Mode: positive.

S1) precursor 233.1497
74.060 -> 1.000 "C3H8NO+" / 86.097 -> 0.251 "C5H12N+" / 132.102 -> 0.200 "C6H14NO2+" / 187.144 -> 0.174 "C9H19N2O2+ (loss of CH2O2)" / 56.050 -> 0.086 "C3H6N+" / 233.152 -> 0.074 "C10H21N2O4+ precursor" / 58.065 -> 0.068 "C3H8N+" / 142.123 -> 0.042 "C8H16NO+ (loss of C2H5NO3)" / 228.848 -> 0.041 / 70.065 -> 0.039
Best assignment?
Likely formula C10H20N2O4 ([M+H]+, ion C10H21N2O4+). Class: Carboxylic acids and derivatives. Elutes at 0.6 min.
Structure candidates for C10H20N2O4 [M+H]+, most likely first: 0.30 Threonylleucine, CC(C)CC(NC(=O)C(N)C(C)O)C(=O)O | 0.10 Thr-Ile, CCC(C)C(NC(=O)C(N)C(C)O)C(=O)O | 0.60 other

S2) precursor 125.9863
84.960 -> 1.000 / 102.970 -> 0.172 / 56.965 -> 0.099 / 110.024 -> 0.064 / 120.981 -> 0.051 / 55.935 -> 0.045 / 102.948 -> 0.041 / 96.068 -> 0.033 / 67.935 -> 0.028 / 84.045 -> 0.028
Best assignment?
Reads as calcium adduct ion (CaC3H4NO2+). Elutes at 0.6 min.

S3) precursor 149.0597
103.054 -> 1.000 "C8H7+ (loss of CH2O2)" / 107.049 -> 0.463 "C7H7O+ (loss of C2H2O)" / 130.967 -> 0.458 / 79.055 -> 0.423 "C6H7+ (loss of C3H2O2)" / 149.060 -> 0.380 "C9H9O2+ precursor" / 107.951 -> 0.329 / 122.019 -> 0.313 / 125.961 -> 0.278 / 89.940 -> 0.224 / 121.065 -> 0.213 "C8H9O+ (loss of CO)" / 84.044 -> 0.207 / 121.028 -> 0.169 "C7H5O2+ (loss of C2H4)" / 94.065 -> 0.167 / 93.070 -> 0.156 "C7H9+ (loss of C2O2)" / 132.004 -> 0.143 / 131.049 -> 0.139 "C9H7O+ (loss of H2O)" / 122.060 -> 0.126 / 130.029 -> 0.094
Annotation?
Likely formula C9H8O2 ([M+H]+, ion C9H9O2+). Elutes at 0.5 min.

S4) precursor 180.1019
134.096 -> 1.000 "C9H12N+ (loss of CH2O2)" / 180.102 -> 0.151 "C10H14NO2+ precursor" / 135.100 -> 0.042 / 119.073 -> 0.024 / 131.049 -> 0.023 / 107.049 -> 0.020
Identity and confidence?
Tentatively N-Methylphenylalanine, CNC(Cc1ccccc1)C(=O)O (C10H13NO2, [M+H]+). Class: Carboxylic acids and derivatives. Elutes at 0.5 min.
Structure candidates for C10H13NO2 [M+H]+, most likely first: 0.63 N-Methylphenylalanine, CNC(Cc1ccccc1)C(=O)O | 0.37 other

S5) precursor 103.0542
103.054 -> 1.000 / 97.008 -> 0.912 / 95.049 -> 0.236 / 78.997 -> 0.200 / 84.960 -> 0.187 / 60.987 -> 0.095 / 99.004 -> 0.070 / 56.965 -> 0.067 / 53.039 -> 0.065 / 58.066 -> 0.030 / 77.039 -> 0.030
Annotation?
Composition C8H7+; not identified further. This ion alone may not settle the call. Some main peaks are unassigned, so the spectrum may be mixed. Elutes at 0.5 min.

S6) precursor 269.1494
269.150 -> 1.000 "C13H21N2O4+ precursor" / 169.097 -> 0.259 "C8H13N2O2+" / 121.065 -> 0.248 "C8H9O+" / 69.045 -> 0.186 "C3H5N2+" / 252.123 -> 0.129 "C13H18NO4+ (loss of NH3)" / 136.062 -> 0.129 / 101.060 -> 0.117 "C5H9O2+" / 55.055 -> 0.116 "C4H7+" / 152.070 -> 0.082 "C8H10NO2+" / 116.070 -> 0.068 "C5H10NO2+" / 110.071 -> 0.065 / 137.046 -> 0.058 / 83.049 -> 0.048 "C5H7O+" / 98.060 -> 0.043 "C5H8NO+" / 153.040 -> 0.040 / 84.081 -> 0.038 "C5H10N+" / 60.030 -> 0.037 / 150.055 -> 0.034 "C8H8NO2+"
Annotation?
Ion formula probably C13H21N2O4+. A better scan would help confirm this. Elutes at 0.5 min.

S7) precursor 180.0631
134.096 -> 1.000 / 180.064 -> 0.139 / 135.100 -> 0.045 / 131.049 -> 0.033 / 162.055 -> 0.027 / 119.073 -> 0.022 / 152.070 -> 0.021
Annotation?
Ion formula probably C7H11NNaO3+. This ion alone may not settle the call. Some main peaks are unassigned, so the spectrum may be mixed. Elutes at 0.5 min.

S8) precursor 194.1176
194.118 -> 1.000 "C11H16NO2+ precursor" / 135.044 -> 0.591 "C8H7O2+ (loss of C3H9N)" / 188.925 -> 0.233 / 58.066 -> 0.172 "C3H8N+" / 170.914 -> 0.123 / 84.960 -> 0.087 / 136.048 -> 0.027 / 107.086 -> 0.026 "C8H11+ (loss of C3H5NO2)" / 56.927 -> 0.022 / 59.910 -> 0.022 / 152.962 -> 0.020 / 67.915 -> 0.019
Identity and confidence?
Tentatively (4-carboxyphenyl)methyl-trimethylazanium, C[N+](C)(C)Cc1ccc(C(=O)O)cc1 (C11H16NO2, [M]+). Elutes at 0.6 min.
Structure candidates for C11H16NO2 [M]+, most likely first: 0.66 (4-carboxyphenyl)methyl-trimethylazanium, C[N+](C)(C)Cc1ccc(C(=O)O)cc1 | 0.03 (3-carboxyphenyl)methyl-trimethylazanium, C[N+](C)(C)Cc1cccc(C(=O)O)c1 | 0.31 other

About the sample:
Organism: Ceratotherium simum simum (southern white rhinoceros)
Instrument: Q Exactive
Material: feces
Method: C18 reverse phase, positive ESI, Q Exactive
Setting: zoo
Extract: methanol-water (1:1)
Latitude and longitude as deposited: 32.88 N, 117.23 W
Health: healthy
Sex: female
Data set: SD Zoo - Rhino fecal samples 2019
